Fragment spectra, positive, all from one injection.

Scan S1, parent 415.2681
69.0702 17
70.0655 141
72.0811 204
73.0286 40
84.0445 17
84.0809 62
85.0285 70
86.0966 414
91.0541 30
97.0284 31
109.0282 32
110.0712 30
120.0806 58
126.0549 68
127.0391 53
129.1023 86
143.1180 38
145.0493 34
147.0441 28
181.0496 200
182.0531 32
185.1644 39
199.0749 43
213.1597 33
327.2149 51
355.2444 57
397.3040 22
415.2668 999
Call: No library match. No confident formula. Low-mass fragments fit 143.1180 C7H15N2O+, 120.0806 C8H10N+, 91.0541 C7H7+, 86.0966 C5H12N+, 85.0285 C4H5O2+, 84.0809 C5H10N+, 73.0286 C3H5O2+, 72.0811 C4H10N+, 70.0655 C4H8N+. Possible markers: 86.0966 (leucine or isoleucine immonium), 84.0809 (lysine or pipecolate immonium), 70.0655 (proline immonium). Eluted at 149 s.

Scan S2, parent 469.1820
69.0338 58 C4H5O+
70.0654 68 C4H8N+
71.0494 62 C4H7O+
72.0811 127 C4H10N+
81.0337 249 C5H5O+
83.0492 60 C5H7O+
85.0285 46 C4H5O2+
86.0965 93 C5H12N+
99.0440 127 C5H7O2+
103.0387 47 C4H7O3+
109.0284 129 C6H5O2+
127.0390 84 C6H7O3+
129.1022 46 C6H13N2O+
145.0285 63 C9H5O2+
146.0602 66 C9H8NO+
147.0441 193 C9H7O2+
151.0390 95 C8H7O3+
175.0866 101 C10H11N2O+
177.0547 246 C10H9O3+
191.0814 999 C10H11N2O2+
192.0845 93
204.1029 95 C12H14NO2+
234.1123 132 C13H16NO3+
289.1183 145 C15H17N2O4+
292.2016 89
307.1281 565 C15H19N2O5+
308.1314 98
322.2124 114
325.1391 398 C15H21N2O6+
326.1415 77
331.1280 106 C17H19N2O5+
349.1385 65 C17H21N2O6+
397.1378 53 C21H21N2O6+ loss of H8O4
415.1505 105 C21H23N2O7+ loss of 3 H2O
433.1605 77 C21H25N2O8+ loss of 2 H2O
451.1698 98 C21H27N2O9+ loss of H2O
Call: Ion formula probably C21H29N2O10+. Confidence 0.54. Eluted at 150 s.

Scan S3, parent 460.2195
70.0655 158 C4H8N+
72.0810 153 C4H10N+
83.0492 76 C5H7O+
84.0446 57 C4H6NO+
84.0809 96 C5H10N+
85.0282 29 C4H5O2+
86.0965 359 C5H12N+
107.0492 47 C7H7O+
110.0713 44 C5H8N3+
120.0806 100 C8H10N+
127.0389 34 C6H7O3+
129.1022 66 C6H13N2O+
130.0499 38 C5H8NO3+
147.0441 157 C9H7O2+
151.0390 541 C8H7O3+
177.0546 37 C10H9O3+
257.0439 54
460.2190 999 precursor
Call: Likely formula C25H31N3O4 ([M+Na]+, ion C25H31N3NaO4+). Another ion of the same compound would help confirm this. Confidence 0.73. Eluted at 150 s.

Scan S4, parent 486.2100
70.0655 255 C4H8N+
72.0811 139 C4H10N+
81.0337 179 C5H5O+
84.0446 160 C4H6NO+
84.0810 89 C5H10N+
86.0965 334 C5H12N+
99.0440 71 C5H7O2+
109.0284 93 C6H5O2+
120.0807 69 C8H10N+
122.0270 146
127.0390 81 C6H7O3+
129.1023 98 C6H13N2O+
130.0501 95 C5H8NO3+
139.0390 64 C7H7O3+
146.0598 101 C9H8NO+
147.0443 68 C9H7O2+
152.0528 142
175.0868 64 C10H11N2O+
191.0821 577 C10H11N2O2+
198.0584 306
216.0691 999 C15H8N2+•
217.0713 118
217.0864 177 C13H13O3+
218.0891 64
249.0575 109
267.0680 144
289.1180 121 C15H17N2O4+
307.1281 453 C15H19N2O5+
308.1318 70
325.1394 346 C15H21N2O6+
326.1420 69
331.1291 117
349.1387 83 C17H21N2O6+
415.1506 87 C21H23N2O7+ loss of H9NO3
433.1604 129 C21H25N2O8+ loss of 2 H2O + NH3
451.1710 161 C21H27N2O9+ loss of H2O + NH3
Call: Ion formula probably C21H32N3O10+. A better scan would help confirm this. Confidence 0.70. Eluted at 150 s.

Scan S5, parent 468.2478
70.0655 47 C4H8N+
72.0811 310 C4H10N+
81.0336 77 C5H5O+
86.0966 53 C5H12N+
99.0441 43 C5H7O2+
109.0284 41 C6H5O2+
129.1386 43 C7H17N2+
145.0284 274 C9H5O2+
147.0441 498 C9H7O2+
148.0475 49
177.0546 999 C10H9O3+
178.0581 101
191.0815 350 C10H11N2O2+
203.1178 50 C12H15N2O+
204.1020 694 C12H14NO2+
205.1056 82
221.1288 71 C12H17N2O2+
234.1125 375 C13H16NO3+
235.1135 42
248.1276 46 C14H18NO3+
251.1389 42 C13H19N2O3+
275.1746 139 C16H23N2O2+
289.1176 55 C15H17N2O4+
292.2015 375 C16H26N3O2+
293.2049 70
305.1847 76 C17H25N2O3+
307.1281 217 C15H19N2O5+
322.2122 265 C17H28N3O3+
323.2152 55
325.1392 151
415.1495 43
468.2495 389 precursor
Call: [M+H]+ of C26H33N3O5; a weak lead is COc1cc(C=CC(=O)NCCCCNCCCNC(=O)C=Cc2ccc(O)cc2)ccc1O or something close to it. Confidence 0.52. Eluted at 150 s.
Structure candidates for C26H33N3O5 [M+H]+, most likely first: COc1cc(C=CC(=O)NCCCCNCCCNC(=O)C=Cc2ccc(O)cc2)ccc1O, p=4%; COc1cc(C=CC(=O)NCCCN(CCCCN)C(=O)C=Cc2ccc(O)cc2)ccc1O, p=4%; COc1cc(C=CC(=O)NCCCNCCCCNC(=O)C=Cc2ccc(O)cc2)ccc1O, p=3%; COc1cc(C=CC(=O)N(CCCCN)CCCNC(=O)C=Cc2ccc(O)cc2)ccc1O, p=3%; none of these, p=86%

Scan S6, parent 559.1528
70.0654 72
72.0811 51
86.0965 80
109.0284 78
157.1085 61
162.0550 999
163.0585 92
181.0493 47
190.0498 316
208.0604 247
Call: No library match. No confident formula. Low-mass fragments fit 86.0965 C5H12N+, 72.0811 C4H10N+, 70.0654 C4H8N+. Eluted at 150 s.

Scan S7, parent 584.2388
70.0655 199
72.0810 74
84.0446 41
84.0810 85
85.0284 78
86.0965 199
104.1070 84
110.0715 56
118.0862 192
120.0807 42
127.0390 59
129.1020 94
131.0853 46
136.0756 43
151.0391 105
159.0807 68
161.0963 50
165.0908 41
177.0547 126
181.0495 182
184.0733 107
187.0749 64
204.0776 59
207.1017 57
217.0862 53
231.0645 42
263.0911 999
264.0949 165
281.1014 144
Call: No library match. No confident formula. Low-mass fragments fit 118.0862 C5H12NO2+, 104.1070 C5H14NO+, 86.0965 C5H12N+, 85.0284 C4H5O2+, 84.0810 C5H10N+, 72.0810 C4H10N+, 70.0655 C4H8N+. Possible markers: 70.0655 (proline immonium). Eluted at 151 s.

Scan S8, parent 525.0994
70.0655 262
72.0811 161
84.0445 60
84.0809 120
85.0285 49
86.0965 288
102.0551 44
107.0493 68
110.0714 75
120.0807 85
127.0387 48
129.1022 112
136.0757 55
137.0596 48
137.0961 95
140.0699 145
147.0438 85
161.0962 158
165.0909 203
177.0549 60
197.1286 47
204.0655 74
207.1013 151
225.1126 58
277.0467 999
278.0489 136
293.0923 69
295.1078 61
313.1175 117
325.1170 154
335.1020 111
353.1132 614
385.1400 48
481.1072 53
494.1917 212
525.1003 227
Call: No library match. No confident formula. Low-mass fragments fit 120.0807 C8H10N+, 107.0493 C7H7O+, 86.0965 C5H12N+, 84.0809 C5H10N+, 84.0445 C4H6NO+, 72.0811 C4H10N+, 70.0655 C4H8N+. Possible markers: 86.0965 (leucine or isoleucine immonium), 70.0655 (proline immonium). Eluted at 152 s.

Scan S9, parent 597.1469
70.0654 43
86.0965 45
119.0492 151 C8H7O+
147.0441 192 C9H7O2+
175.0390 610 C10H7O3+
176.0426 63
181.0495 188 C9H9O4+
207.0653 999 C11H11O4+
208.0688 113
255.0649 51 C15H11O4+
Call: Ion formula probably C26H29O16+. Confidence 0.79. Eluted at 155 s.

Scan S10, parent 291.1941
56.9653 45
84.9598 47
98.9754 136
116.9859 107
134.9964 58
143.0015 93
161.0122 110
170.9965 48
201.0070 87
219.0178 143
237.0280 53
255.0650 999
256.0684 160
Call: Ion formula probably C18H27O3+. A better scan would help confirm this. Much of the strong signal is not assigned to this ion. Eluted at 156 s.

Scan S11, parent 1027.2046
70.0655 71
207.0652 50 C11H11O4+
255.0651 126 C15H11O4+
277.0469 817 C15H10NaO4+
278.0498 92
439.0988 97
481.1105 507
482.1137 97
525.1005 999
526.1036 229
Call: Ion formula probably C48H44NaO24+. Confidence 0.84. Eluted at 158 s.

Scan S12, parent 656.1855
119.0492 101 C8H7O+
147.0440 133 C9H7O2+
175.0390 497 C10H7O3+
176.0423 49
181.0494 134 C9H9O4+
207.0652 999 C11H11O4+
208.0686 121
Call: Likely formula C28H30O17 ([M+NH4]+, ion C28H34NO17+). Class: Organooxygen compounds. Confidence 0.75. Eluted at 159 s.

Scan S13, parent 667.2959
70.0655 73 C4H8N+
86.0966 53 C5H12N+
122.0600 44 C7H8NO+
140.0706 157 C7H10NO2+
148.0756 43 C9H10NO+
164.0706 141 C9H10NO2+
166.0864 221 C9H12NO2+
174.0549 56 C10H8NO2+
176.0711 49 C10H10NO2+
204.0657 61 C11H10NO3+
287.1383 52 C16H19N2O3+
297.1223 105 C17H17N2O3+
309.1227 182 C18H17N2O3+
310.1292 158 C15H20NO6+
311.1378 221 C18H19N2O3+
312.1439 76
313.1176 63 C17H17N2O4+
337.1180 999 C19H17N2O4+
338.1241 499
339.1329 215 C19H19N2O4+
369.1445 320 C20H21N2O5+
370.1501 138
371.1601 91 C20H23N2O5+
452.2172 196 C25H30N3O5+
453.2213 56
478.1967 200 C26H28N3O6+
479.1999 69
510.2234 394 C27H32N3O7+
511.2269 108
635.2716 84 C33H39N4O9+ loss of CH4O
Call: Likely formula C34H42N4O10 ([M+H]+, ion C34H43N4O10+). Confidence 0.70. Eluted at 160 s.

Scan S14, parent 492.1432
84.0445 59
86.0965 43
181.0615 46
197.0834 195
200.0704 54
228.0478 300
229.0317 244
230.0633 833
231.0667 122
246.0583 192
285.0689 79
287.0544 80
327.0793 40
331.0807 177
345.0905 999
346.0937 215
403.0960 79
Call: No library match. Tentative formulas, best first: C22H26N3O8S+ (score 0.09, explains 100%). Low-mass fragments fit 84.0445 C4H6NO+. Eluted at 160 s.

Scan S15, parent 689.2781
70.0655 239 C4H8N+
72.0810 188 C4H10N+
84.0809 226 C5H10N+
85.0286 619 C4H5O2+
86.0964 230 C5H12N+
97.0284 135 C5H5O2+
99.0440 129 C5H7O2+
103.0390 671 C4H7O3+
109.0283 145 C6H5O2+
127.0389 999 C6H7O3+
129.1022 297 C6H13N2O+
145.0495 653 C6H9O4+
148.0370 120 C6H7NNaO2+
162.0537 136 C7H6N4O+•
163.0603 592 C6H11O5+
177.0547 141 C10H9O3+
179.0555 551
221.0658 185
227.0553 190
271.1685 121 C18H23O2+
301.1789 260
307.1008 118
319.1049 167
334.1273 118
335.1357 160
345.1420 264
347.1866 137
360.1073 169
361.1158 875
362.1198 176
365.1964 295
393.1426 138
517.1819 201
657.2547 376 C33H38N4NaO9+ loss of CH4O
658.2611 145 C33H39N4NaO9+•
689.2784 517 precursor
Call: Ion formula probably C34H42N4NaO10+. Another ion of the same compound would help confirm this. Confidence 0.64. Eluted at 160 s.

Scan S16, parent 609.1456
117.0335 45 C8H5O+
145.0284 403 C9H5O2+
146.0317 40
177.0546 999 C10H9O3+
178.0580 107
181.0495 205 C9H9O4+
207.0653 45 C11H11O4+
Call: Ion formula probably C27H29O16+. Confidence 0.73. Eluted at 160 s.

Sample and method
Source: Mus musculus
Mass spectrometer: Q Exactive
Preparation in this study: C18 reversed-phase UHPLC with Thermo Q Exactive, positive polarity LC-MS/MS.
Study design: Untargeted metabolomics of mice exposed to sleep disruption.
Treatment: sleep disruption (group not specified)
Strain: C57BL/6N
Method: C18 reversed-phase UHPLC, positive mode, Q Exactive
Project: ONR MouseStudy
Keywords: Sleep disruption
